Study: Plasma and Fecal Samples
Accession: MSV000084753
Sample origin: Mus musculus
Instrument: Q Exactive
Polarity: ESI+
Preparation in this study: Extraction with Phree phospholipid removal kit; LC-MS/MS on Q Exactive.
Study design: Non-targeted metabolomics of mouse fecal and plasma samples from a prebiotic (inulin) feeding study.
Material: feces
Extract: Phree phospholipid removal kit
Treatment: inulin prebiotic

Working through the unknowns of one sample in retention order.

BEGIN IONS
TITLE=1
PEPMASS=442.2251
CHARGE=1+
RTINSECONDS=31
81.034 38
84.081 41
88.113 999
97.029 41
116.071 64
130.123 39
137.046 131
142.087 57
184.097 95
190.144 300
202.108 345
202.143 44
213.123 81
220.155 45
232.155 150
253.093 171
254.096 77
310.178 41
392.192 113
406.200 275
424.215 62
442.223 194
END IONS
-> Small ions: 142.087 C7H12NO2+, 137.046 C5H5N4O+, 116.071 C5H10NO2+, 88.113 C5H14N+. No confident formula. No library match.

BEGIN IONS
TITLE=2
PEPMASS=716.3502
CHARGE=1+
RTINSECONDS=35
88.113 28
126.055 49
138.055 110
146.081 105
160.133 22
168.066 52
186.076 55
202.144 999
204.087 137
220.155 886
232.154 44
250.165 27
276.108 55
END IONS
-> Tentative formulas, best first: C34H54NO15+ 0.79. The first would be C34H50O15 as [M+NH4]+. If C34H54NO15+: assigned ions: 276.108 C11H18NO7+, 232.154 C11H22NO4+, 220.155 C10H22NO4+, 204.087 C8H14NO5+, 202.144 C10H20NO3+, 186.076 C8H12NO4+, 168.066 C8H10NO3+. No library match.

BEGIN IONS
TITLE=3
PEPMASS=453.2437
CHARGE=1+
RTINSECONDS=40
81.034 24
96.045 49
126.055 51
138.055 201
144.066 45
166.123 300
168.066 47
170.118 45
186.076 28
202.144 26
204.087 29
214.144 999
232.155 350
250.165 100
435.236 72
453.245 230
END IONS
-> Best ion formula, uncertain: C19H37N2O10+. Another ion of the same compound would help confirm this.
Annotated peaks: 96.045 C5H6NO+ | 126.055 C6H8NO2+ | 138.055 C7H8NO2+ | 144.066 C6H10NO3+ | 166.123 C10H16NO+ | 168.066 C8H10NO3+ | 170.118 C9H16NO2+ | 214.144 C11H20NO3+ | 232.155 C11H22NO4+ | 250.165 C11H24NO5+ | 435.236 C19H35N2O9+ | 453.245 C19H37N2O10+ precursor

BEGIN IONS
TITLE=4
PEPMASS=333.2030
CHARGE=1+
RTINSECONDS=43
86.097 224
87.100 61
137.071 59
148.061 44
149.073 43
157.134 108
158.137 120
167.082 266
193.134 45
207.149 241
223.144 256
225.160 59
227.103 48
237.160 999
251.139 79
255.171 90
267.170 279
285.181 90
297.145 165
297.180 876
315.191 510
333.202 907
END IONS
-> Best ion formula, uncertain: C15H29N2O6+.
Annotated peaks: 86.097 C5H12N+ | 137.071 C7H9N2O+ | 148.061 C5H10NO4+ | 157.134 C8H17N2O+ | 167.082 C8H11N2O2+ | 207.149 C12H19N2O+ | 223.144 C12H19N2O2+ | 225.160 C12H21N2O2+ | 237.160 C13H21N2O2+ | 251.139 C13H19N2O3+ | 255.171 C13H23N2O3+ | 267.170 C14H23N2O3+ | 285.181 C14H25N2O4+ | 297.180 C15H25N2O4+ | 315.191 C15H27N2O5+ | 333.202 C15H29N2O6+ precursor

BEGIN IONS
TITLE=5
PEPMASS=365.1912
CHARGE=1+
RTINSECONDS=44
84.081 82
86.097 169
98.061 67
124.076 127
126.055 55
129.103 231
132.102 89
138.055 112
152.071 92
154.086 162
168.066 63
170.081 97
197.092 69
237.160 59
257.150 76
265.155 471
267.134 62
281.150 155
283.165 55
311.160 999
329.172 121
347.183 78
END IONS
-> Likely formula C15H28N2O8 ([M+H]+, ion C15H29N2O8+).
Annotated peaks: 84.081 C5H10N+ | 86.097 C5H12N+ | 98.061 C5H8NO+ | 124.076 C7H10NO+ | 126.055 C6H8NO2+ | 129.103 C6H13N2O+ | 132.102 C6H14NO2+ | 138.055 C7H8NO2+ | 152.071 C8H10NO2+ | 154.086 C8H12NO2+ | 168.066 C8H10NO3+ | 170.081 C8H12NO3+ | 197.092 C9H13N2O3+ | 237.160 C13H21N2O2+ | 257.150 C12H21N2O4+ | 265.155 C14H21N2O3+ | 267.134 C13H19N2O4+ | 281.150 C14H21N2O4+ | 283.165 C14H23N2O4+ | 311.160 C15H23N2O5+ | 329.172 C15H25N2O6+ | 347.183 C15H27N2O7+

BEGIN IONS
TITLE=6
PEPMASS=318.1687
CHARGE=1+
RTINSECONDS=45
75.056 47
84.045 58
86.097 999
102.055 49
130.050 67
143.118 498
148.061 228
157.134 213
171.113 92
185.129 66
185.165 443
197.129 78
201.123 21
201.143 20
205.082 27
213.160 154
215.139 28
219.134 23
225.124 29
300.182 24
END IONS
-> Small ions: 130.050 C5H8NO3+, 86.097 C5H12N+, 84.045 C4H6NO+. No confident formula. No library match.

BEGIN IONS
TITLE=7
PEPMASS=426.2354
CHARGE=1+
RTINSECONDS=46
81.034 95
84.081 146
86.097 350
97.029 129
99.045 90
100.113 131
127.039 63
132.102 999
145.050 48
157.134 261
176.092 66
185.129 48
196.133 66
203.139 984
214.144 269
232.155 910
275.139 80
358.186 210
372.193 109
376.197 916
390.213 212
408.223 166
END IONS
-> Small ions: 157.134 C8H17N2O+, 132.102 C6H14NO2+, 127.039 C6H7O3+, 100.113 C6H14N+, 99.045 C5H7O2+, 97.029 C5H5O2+, 86.097 C5H12N+, 84.081 C5H10N+, 81.034 C5H5O+. Tentative formulas, best first: C19H32N5O6+ 0.40. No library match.

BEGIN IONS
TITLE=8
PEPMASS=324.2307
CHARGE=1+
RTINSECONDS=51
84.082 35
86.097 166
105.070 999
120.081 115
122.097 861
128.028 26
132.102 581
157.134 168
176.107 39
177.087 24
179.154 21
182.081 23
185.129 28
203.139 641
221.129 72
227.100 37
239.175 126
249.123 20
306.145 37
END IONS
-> Small ions: 132.102 C6H14NO2+, 122.097 C8H12N+, 120.081 C8H10N+, 105.070 C8H9+, 86.097 C5H12N+. No confident formula. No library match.
